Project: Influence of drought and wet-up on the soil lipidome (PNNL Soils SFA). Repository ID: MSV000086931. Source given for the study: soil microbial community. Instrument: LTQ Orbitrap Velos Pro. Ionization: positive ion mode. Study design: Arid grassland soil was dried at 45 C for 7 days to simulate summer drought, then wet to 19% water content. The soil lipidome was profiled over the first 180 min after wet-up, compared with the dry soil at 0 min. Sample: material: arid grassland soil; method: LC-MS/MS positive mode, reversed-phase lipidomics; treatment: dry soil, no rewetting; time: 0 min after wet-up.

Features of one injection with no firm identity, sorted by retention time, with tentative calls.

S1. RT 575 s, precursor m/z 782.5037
TOP, above 70% of base peak:
383.1733 [C22H25NO5+•]
MID, 10-30%:
764.5562,567.2994 [C29H45NO10+•],199.0113 [C7H5NO6+•],369.1784 [C18H27NO7+•],581.3892 [C29H57O11+],185.0034,181.0096
LOW, below 10%:
365.2327 [C21H33O5+],765.6113,747.5405,549.3604 [C28H53O10+],746.7758,167.0348,563.3582,351.0778,397.1931,580.7569,724.5839,714.5060,203.0583,750.6916,381.4390,401.2620,736.5831,738.6601,669.4960,754.6107
Assignment: The ion is C42H72NO12+. Likely class: Macrolides and analogues. A better scan would help confirm this.

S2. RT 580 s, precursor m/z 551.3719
TOP, above 70% of base peak:
293.1381 [C16H21O5+],359.1846 [C21H27O5+]
MID, 10-30%:
415.2474 [C25H35O5+],397.2369 [C25H33O4+],357.2053 [C22H29O4+],275.1275 [C16H19O4+],339.1947 [C22H27O3+],427.2472 [C26H35O5+],341.1743 [C21H25O4+],343.1901 [C21H27O4+]
LOW, below 10%:
395.2556 [C26H35O3+],277.1431 [C16H21O4+],347.1846 [C20H27O5+],221.0807 [C12H13O4+],483.3090 [C30H43O5+],289.1430 [C17H21O4+],217.0856 [C13H13O3+],283.1327 [C18H19O3+],329.1745 [C20H25O4+],413.2316 [C25H33O5+],273.1481 [C17H21O3+],233.0807 [C13H13O4+],135.1167 [C10H15+],291.1586 [C17H23O4+],219.1014 [C13H15O3+],301.1430 [C18H21O4+],409.2357 [C26H33O4+],235.0964
Assignment: Best ion formula, uncertain: C35H51O5+. Likely class: Prenol lipids.

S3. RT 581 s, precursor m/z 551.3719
TOP, above 70% of base peak:
483.3078 [C30H43O5+]
MID, 10-30%:
415.2775,427.2624,533.4338,395.3190
LOW, below 10%:
293.1382 [C16H21O5+],357.2376,417.2521,359.2014,481.3851,349.1777 [C23H25O3+],361.2014 [C21H29O5+],495.2990,532.4677,463.3436,347.1991,465.4600,291.1263,413.3153,425.3037,515.3584,339.1874,329.2394,397.2959
Assignment: Best ion formula, uncertain: C35H51O5+. A better scan would help confirm this.

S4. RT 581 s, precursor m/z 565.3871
TOP, above 70% of base peak:
373.2003 [C22H29O5+]
HIGH, 30-70%:
355.1899 [C22H27O4+]
MID, 10-30%:
357.2054 [C22H29O4+],291.1586 [C17H23O4+],339.1947 [C22H27O3+],289.1429 [C17H21O4+],235.0962 [C13H15O4+]
LOW, below 10%:
301.1427 [C18H21O4+],411.2523 [C26H35O4+],283.1326 [C18H19O3+],441.2629 [C27H37O5+],307.1537 [C17H23O5+],423.2524 [C27H35O4+],219.1015 [C13H15O3+],429.2625 [C26H37O5+],427.2465 [C26H35O5+],497.3266 [C31H45O5+],135.1166 [C10H15+],309.2092,409.2362,479.3155,133.1010,223.0964,361.2000,343.1902,109.1008,271.1321,275.1637
Assignment: Best ion formula, uncertain: C36H53O5+. Likely class: Prenol lipids.

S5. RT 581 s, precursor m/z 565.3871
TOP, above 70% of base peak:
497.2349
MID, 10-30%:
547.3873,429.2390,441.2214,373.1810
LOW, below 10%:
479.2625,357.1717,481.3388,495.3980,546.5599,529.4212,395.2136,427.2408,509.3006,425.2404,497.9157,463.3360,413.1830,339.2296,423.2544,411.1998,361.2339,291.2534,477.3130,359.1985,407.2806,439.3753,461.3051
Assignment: Best ion formula, uncertain: C36H53O5+. A better scan would help confirm this. Much of the strong signal is not assigned to this ion.

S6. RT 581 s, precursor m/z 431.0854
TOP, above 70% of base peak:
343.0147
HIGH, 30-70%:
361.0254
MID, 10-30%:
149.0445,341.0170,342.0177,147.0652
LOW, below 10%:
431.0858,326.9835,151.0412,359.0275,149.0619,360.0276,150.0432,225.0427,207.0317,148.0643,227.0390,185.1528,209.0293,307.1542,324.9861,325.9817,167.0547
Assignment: Reads as metal adduct ion.

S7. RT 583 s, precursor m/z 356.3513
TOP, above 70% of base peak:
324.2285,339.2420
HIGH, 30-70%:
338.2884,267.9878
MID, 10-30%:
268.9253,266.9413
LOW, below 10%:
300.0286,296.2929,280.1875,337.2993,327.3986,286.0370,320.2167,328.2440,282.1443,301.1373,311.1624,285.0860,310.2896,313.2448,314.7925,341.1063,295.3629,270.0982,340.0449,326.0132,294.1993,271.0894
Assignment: Best ion formula, uncertain: C22H46NO2+.

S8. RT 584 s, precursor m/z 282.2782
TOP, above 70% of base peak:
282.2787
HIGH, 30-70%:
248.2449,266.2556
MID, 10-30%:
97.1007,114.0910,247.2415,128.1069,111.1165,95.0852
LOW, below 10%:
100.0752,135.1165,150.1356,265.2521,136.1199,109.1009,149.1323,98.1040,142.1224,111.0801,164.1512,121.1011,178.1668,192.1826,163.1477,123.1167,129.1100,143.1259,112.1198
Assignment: The ion is C18H36NO+.

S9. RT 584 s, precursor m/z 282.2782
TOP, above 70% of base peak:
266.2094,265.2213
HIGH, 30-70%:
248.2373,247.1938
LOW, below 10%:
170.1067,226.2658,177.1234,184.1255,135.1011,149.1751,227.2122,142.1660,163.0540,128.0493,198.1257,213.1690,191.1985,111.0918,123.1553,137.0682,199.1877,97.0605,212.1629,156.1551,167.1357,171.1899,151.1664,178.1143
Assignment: Best ion formula, uncertain: C18H36NO+. Much of the strong signal is not assigned to this ion.

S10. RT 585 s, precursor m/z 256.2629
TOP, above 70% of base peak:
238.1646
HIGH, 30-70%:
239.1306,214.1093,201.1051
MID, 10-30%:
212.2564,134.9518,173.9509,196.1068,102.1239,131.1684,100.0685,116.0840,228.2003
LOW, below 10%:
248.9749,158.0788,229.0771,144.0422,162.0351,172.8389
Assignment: Best ion formula, uncertain: C16H34NO+. A better scan would help confirm this. Much of the strong signal is not assigned to this ion.

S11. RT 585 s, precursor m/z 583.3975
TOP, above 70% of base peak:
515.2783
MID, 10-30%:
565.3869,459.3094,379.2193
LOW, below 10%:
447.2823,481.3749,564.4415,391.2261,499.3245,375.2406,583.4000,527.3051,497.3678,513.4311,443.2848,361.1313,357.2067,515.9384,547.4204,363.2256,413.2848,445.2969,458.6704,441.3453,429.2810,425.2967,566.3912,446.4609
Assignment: The ion is C36H55O6+. A better scan would help confirm this. Much of the strong signal is not assigned to this ion.

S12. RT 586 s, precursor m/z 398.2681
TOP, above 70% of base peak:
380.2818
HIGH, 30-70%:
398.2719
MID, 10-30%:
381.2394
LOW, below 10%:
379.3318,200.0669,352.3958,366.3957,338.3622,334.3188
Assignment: Best ion formula, uncertain: C25H36NO3+. A better scan would help confirm this. Much of the strong signal is not assigned to this ion.

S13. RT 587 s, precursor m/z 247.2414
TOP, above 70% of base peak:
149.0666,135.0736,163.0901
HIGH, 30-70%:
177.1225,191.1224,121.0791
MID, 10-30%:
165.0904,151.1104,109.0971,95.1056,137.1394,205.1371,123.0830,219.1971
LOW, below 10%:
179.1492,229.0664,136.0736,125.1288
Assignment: The ion is C18H31+. A better scan would help confirm this. Much of the strong signal is not assigned to this ion.

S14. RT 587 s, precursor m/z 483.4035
TOP, above 70% of base peak:
483.4033 [C29H55O5+ (precursor)]
HIGH, 30-70%:
391.3565 [C26H47O2+]
MID, 10-30%:
373.3456 [C26H45O+],95.0850 [C7H11+],109.1008 [C8H13+],363.3617 [C25H47O+],409.3669 [C26H49O3+],135.1166 [C10H15+],465.3938 [C29H53O4+],97.1007 [C7H13+],123.1165 [C9H15+],149.1322 [C11H17+],121.1009 [C9H13+]
LOW, below 10%:
427.3773 [C26H51O4+],345.3512 [C25H45+],163.1478 [C12H19+],111.1164 [C8H15+],139.1116 [C9H15O+],153.1271 [C10H17O+],125.0957 [C8H13O+],137.1322 [C10H17+],167.1427 [C11H19O+],177.1634 [C13H21+],454.2122,181.1582 [C12H21O+],195.1739 [C13H23O+],191.1793 [C14H23+],209.1896 [C14H25O+]
Assignment: Best ion formula, uncertain: C29H55O5+.
Possible structures for C29H54O5 [M+H]+ (probability): 15% O=C1CCCCCCCCCCCCCCCCCCCCCCCCC(=O)OC(CO)CO1 (in silico); 85% other

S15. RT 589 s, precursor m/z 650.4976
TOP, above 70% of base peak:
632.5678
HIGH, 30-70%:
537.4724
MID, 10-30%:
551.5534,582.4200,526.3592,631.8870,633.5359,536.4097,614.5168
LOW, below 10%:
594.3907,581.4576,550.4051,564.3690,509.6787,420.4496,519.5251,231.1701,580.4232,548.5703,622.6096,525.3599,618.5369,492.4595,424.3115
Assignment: Best ion formula, uncertain: C38H68NO7+. A better scan would help confirm this.

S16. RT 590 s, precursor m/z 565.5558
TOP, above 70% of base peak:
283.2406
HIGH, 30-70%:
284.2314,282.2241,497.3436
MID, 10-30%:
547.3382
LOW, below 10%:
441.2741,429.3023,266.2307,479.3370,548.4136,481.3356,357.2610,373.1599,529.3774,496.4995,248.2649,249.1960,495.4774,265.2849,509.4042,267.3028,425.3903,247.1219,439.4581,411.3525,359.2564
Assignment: The ion is C36H71N2O2+. The selected precursor is its M+2 isotope peak.

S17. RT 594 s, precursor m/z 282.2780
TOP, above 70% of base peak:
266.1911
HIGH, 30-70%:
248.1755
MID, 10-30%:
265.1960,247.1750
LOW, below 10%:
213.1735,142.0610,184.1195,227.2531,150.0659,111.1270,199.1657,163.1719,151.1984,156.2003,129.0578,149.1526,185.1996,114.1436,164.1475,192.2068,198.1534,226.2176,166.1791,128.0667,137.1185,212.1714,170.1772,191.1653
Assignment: Best ion formula, uncertain: C18H36NO+. A better scan would help confirm this. Much of the strong signal is not assigned to this ion.

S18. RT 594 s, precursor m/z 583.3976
TOP, above 70% of base peak:
301.2521 [C21H33O+],391.2106 [C22H31O6+]
HIGH, 30-70%:
301.7535
MID, 10-30%:
302.2546
LOW, below 10%:
373.2001 [C22H29O5+],291.1585 [C17H23O4+],355.1896 [C22H27O4+],375.2158 [C22H31O5+],357.2049 [C22H29O4+],235.0961 [C13H15O4+],289.1428 [C17H21O4+],301.1436 [C18H21O4+],459.2729 [C27H39O6+],283.1325 [C18H19O3+],219.1012 [C13H15O3+],343.1899 [C21H27O4+],379.2107 [C21H31O6+],361.2001,319.1533,339.1943,445.2567,447.2729,359.2209,442.3894,275.1636,307.1518,223.0959,331.1892
Assignment: Likely formula C36H54O6 ([M+H]+, ion C36H55O6+). A better scan would help confirm this.

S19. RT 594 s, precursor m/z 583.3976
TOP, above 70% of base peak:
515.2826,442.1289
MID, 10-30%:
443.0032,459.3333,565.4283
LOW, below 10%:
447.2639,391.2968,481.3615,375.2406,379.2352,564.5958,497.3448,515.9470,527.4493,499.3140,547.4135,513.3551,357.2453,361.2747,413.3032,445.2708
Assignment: Best ion formula, uncertain: C36H55O6+. A better scan would help confirm this. Much of the strong signal is not assigned to this ion.
